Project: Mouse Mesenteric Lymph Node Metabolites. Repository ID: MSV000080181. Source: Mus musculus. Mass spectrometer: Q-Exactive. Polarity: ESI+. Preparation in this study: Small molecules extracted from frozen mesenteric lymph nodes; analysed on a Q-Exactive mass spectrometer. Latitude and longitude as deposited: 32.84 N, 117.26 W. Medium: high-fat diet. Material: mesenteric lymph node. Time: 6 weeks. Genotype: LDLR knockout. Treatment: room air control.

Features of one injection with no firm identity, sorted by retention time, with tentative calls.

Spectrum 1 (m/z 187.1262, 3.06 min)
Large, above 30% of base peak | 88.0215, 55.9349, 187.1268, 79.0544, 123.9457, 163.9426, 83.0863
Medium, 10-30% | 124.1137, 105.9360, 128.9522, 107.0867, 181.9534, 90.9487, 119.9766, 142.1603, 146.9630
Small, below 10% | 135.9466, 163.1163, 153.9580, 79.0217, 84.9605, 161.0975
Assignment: Best ion formula, uncertain: C9H19N2S+. This spectrum alone may not be enough to confirm it.

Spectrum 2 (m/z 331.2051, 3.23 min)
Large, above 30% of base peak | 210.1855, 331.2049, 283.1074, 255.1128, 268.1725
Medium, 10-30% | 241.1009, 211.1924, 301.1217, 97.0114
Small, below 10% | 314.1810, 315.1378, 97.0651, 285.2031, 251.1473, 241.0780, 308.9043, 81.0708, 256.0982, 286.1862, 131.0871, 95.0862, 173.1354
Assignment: Best ion formula, uncertain: C16H31N2O3S+.
Peak assignments: 81.0708 C6H9+; 95.0862 C7H11+; 97.0114 C5H5S+; 97.0651 C6H9O+; 131.0871 C10H11+; 173.1354 C10H21S+; 210.1855 C13H24NO+; 251.1473 C15H23OS+ loss of CH8N2O2; 268.1725 C15H26NOS+ loss of CH5NO2; 286.1862 C15H28NO2S+ loss of CH3NO; 314.1810 C16H28NO3S+ loss of NH3; 331.2049 precursor

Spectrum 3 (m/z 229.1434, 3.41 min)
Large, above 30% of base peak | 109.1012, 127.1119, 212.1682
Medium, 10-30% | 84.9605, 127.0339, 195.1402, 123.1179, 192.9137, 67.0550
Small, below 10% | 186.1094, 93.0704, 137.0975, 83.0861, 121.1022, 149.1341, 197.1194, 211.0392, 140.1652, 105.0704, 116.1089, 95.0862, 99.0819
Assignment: Best ion formula, uncertain: C12H21O4+.
Peak assignments: 67.0550 C5H7+; 83.0861 C6H11+; 93.0704 C7H9+; 95.0862 C7H11+; 99.0819 C6H11O+; 105.0704 C8H9+; 109.1012 C8H13+; 121.1022 C9H13+; 123.1179 C9H15+; 127.1119 C8H15O+; 137.0975 C9H13O+ loss of C3H8O3; 149.1341 C11H17+ loss of CH4O4

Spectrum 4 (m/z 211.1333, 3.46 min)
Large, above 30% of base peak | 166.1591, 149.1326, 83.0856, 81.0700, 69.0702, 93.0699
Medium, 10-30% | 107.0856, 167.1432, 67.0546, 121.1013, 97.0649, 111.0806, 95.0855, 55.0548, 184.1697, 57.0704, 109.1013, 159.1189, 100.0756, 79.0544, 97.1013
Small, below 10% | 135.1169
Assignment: Likely formula C12H18O3 ([M+H]+, ion C12H19O3+).
Peak assignments: 55.0548 C4H7+; 57.0704 C4H9+; 67.0546 C5H7+; 69.0702 C5H9+; 79.0544 C6H7+; 81.0700 C6H9+; 83.0856 C6H11+; 93.0699 C7H9+; 95.0855 C7H11+; 97.0649 C6H9O+; 97.1013 C7H13+; 107.0856 C8H11+; 109.1013 C8H13+; 111.0806 C7H11O+; 121.1013 C9H13+ loss of C3H6O3; 135.1169 C10H15+ loss of C2H4O3; 149.1326 C11H17+ loss of CH2O3; 167.1432 C11H19O+ loss of CO2

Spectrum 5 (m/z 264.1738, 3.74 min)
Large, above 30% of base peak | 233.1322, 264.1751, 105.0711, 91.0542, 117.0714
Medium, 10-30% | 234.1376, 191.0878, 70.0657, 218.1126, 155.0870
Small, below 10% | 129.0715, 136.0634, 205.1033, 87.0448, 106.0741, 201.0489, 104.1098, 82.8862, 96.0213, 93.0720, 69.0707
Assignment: Likely Nortriptyline, CNCCC=C1c2ccccc2CCc2ccccc21 (C19H21N, [M+H]+).
Peak assignments: 69.0707 C5H9+; 70.0657 C4H8N+; 91.0542 C7H7+ benzyl/tropylium; 105.0711 C8H9+; 117.0714 C9H9+; 129.0715 C10H9+; 155.0870 C12H11+; 205.1033 C16H13+ from *C=C1c2ccccc2CCc2ccccc21; 233.1322 C18H17+ loss of CH5N; 264.1751 precursor
Chance of each structure for C19H21N [M+H]+: 73% Nortriptyline, CNCCC=C1c2ccccc2CCc2ccccc21; 27% other

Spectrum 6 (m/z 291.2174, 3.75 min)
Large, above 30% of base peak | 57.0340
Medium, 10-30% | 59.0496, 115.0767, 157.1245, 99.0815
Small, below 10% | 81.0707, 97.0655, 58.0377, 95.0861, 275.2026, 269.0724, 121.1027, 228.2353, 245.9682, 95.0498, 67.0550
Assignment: Tentatively C=CCOCC(C)OCC(C)OCC(C)OCC(C)O or a related isomer (C15H30O5, [M+H]+).
Peak assignments: 57.0340 C3H5O+; 59.0496 C3H7O+; 81.0707 C6H9+; 97.0655 C6H9O+; 99.0815 C6H11O+; 115.0767 C6H11O2+
Chance of each structure for C15H30O5 [M+H]+: 40% C=CCOCC(C)OCC(C)OCC(C)OCC(C)O; 18% 2-[2-[2-(2-prop-2-enoxypropoxy)propoxy]propoxy]propan-1-ol, C=CCOC(C)COC(C)COC(C)COC(C)CO; 42% other

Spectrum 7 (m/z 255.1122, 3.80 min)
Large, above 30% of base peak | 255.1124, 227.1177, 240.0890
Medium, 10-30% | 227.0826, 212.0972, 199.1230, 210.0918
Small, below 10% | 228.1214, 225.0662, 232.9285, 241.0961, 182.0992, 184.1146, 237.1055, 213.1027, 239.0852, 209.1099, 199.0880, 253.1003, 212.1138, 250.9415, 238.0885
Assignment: Likely formula C15H14N2O2 ([M+H]+, ion C15H15N2O2+).
Peak assignments: 199.0880 C12H11N2O+ loss of C3H4O; 199.1230 C13H15N2+ loss of C2O2; 210.0918 C14H12NO+ loss of CH3NO; 225.0662 C13H9N2O2+ loss of C2H6; 227.0826 C13H11N2O2+ loss of C2H4; 227.1177 C14H15N2O+ loss of CO; 238.0885 C15H12NO2+ loss of NH3; 241.0961 C14H13N2O2+ loss of CH2; 255.1124 precursor

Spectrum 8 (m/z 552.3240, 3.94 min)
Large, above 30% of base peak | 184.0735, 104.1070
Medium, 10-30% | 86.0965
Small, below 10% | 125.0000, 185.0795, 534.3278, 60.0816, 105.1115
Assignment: Tentatively the lipid LPC 18:2;O2 (C26H50NO9P, [M+H]+).
Peak assignments: 60.0816 C3H10N+; 86.0965 C5H12N+; 104.1070 C5H14NO+; 125.0000 C2H6O4P+; 184.0735 C5H15NO4P+

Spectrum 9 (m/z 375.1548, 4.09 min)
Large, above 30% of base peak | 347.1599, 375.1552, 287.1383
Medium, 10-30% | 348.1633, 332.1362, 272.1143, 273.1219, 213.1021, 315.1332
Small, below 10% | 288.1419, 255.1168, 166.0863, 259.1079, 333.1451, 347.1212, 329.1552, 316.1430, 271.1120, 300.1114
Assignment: Likely formula C19H22N2O6 ([M+H]+, ion C19H23N2O6+).
Peak assignments: 166.0863 C9H12NO2+; 213.1021 C13H13N2O+; 259.1079 C14H15N2O3+; 272.1143 C12H18NO6+; 273.1219 C15H17N2O3+; 287.1383 C16H19N2O3+ loss of C3H4O3; 315.1332 C17H19N2O4+ loss of C2H4O2; 333.1451 C17H21N2O5+ loss of C2H2O; 347.1212 C17H19N2O6+ loss of C2H4; 347.1599 C18H23N2O5+ loss of CO; 375.1552 precursor
Chance of each structure for C19H22N2O6 [M+H]+: 27% Cc1c(C=O)[nH]c(Cc2[nH]c(C=O)c(C)c2CCC(=O)O)c1CCC(=O)O; 4% COC(=O)CCc1c(C=O)[nH]c(C=C2NC(=O)C(CCC(=O)O)=C2C)c1C (in silico); 3% COC(=O)CCc1c(C=C2NC(=O)C(C)=C2CCC(=O)O)[nH]c(C=O)c1C (in silico); 66% other

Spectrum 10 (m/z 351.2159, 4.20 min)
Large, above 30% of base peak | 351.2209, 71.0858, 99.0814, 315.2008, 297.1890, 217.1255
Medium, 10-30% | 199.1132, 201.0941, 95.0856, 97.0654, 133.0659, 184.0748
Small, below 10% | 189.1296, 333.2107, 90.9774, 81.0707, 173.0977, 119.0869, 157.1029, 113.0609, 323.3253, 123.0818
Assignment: Fragments with one fitting formula: 123.0818 C8H11O+, 113.0609 C6H9O2+, 95.0856 C7H11+, 81.0707 C6H9+, 71.0858 C5H11+.

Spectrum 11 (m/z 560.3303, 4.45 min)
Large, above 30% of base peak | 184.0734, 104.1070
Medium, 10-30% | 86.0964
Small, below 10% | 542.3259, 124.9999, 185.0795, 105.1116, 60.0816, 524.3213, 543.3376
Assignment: Best ion formula, uncertain: C28H51NO8P+. This scan alone may not settle the call.
Peak assignments: 60.0816 C3H10N+; 86.0964 C5H12N+; 104.1070 C5H14NO+; 124.9999 C2H6O4P+; 184.0734 C5H15NO4P+; 542.3259 C28H49NO7P+ loss of H2O

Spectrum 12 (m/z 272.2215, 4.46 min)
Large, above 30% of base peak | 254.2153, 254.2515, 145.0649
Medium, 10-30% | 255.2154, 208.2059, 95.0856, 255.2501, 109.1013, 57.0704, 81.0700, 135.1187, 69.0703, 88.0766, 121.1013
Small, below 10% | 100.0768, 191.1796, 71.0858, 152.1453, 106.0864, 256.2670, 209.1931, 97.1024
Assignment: Composition C15H30NO3+; not identified further. Much of the strong signal is not assigned to this ion.

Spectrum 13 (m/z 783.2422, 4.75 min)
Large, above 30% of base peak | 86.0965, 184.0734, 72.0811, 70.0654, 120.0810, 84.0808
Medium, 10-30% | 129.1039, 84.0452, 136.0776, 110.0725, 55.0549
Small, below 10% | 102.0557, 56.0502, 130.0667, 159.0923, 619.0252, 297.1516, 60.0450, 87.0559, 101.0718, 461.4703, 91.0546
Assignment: Fragments with one fitting formula: 120.0810 C8H10N+, 102.0557 C4H8NO2+, 101.0718 C4H9N2O+, 87.0559 C3H7N2O+, 86.0965 C5H12N+, 84.0808 C5H10N+, 84.0452 C4H6NO+, 72.0811 C4H10N+, 70.0654 C4H8N+, 60.0450 C2H6NO+, 56.0502 C3H6N+, 55.0549 C4H7+.

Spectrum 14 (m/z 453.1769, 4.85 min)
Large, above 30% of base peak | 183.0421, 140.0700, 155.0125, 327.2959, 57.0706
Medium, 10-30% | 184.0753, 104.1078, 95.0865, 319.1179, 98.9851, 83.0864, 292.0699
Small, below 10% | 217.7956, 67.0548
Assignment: Ranked ion formulas (unconfirmed): C23H25N4O6+, score 0.51. If right, neutral C23H24N4O6, [M+H]+. Under C23H25N4O6+: assigned ions: 184.0753 C12H10NO+, 140.0700 C7H10NO2+, 104.1078 C5H14NO+, 95.0865 C7H11+, 83.0864 C6H11+, 67.0548 C5H7+, 57.0706 C4H9+.

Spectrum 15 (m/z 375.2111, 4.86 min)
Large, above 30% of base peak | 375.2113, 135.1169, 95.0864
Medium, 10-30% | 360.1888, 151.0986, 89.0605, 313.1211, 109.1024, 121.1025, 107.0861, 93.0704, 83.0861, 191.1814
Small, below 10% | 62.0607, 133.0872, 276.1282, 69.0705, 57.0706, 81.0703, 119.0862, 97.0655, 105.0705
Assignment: Best ion formula, uncertain: C20H32NaO5+. This scan alone may not settle the call.
Peak assignments: 57.0706 C4H9+; 69.0705 C5H9+; 81.0703 C6H9+; 83.0861 C6H11+; 93.0704 C7H9+; 95.0864 C7H11+; 97.0655 C6H9O+; 105.0705 C8H9+; 107.0861 C8H11+; 109.1024 C8H13+; 119.0862 C9H11+; 121.1025 C9H13+; 135.1169 C10H15+; 191.1814 C14H23+; 375.2113 precursor
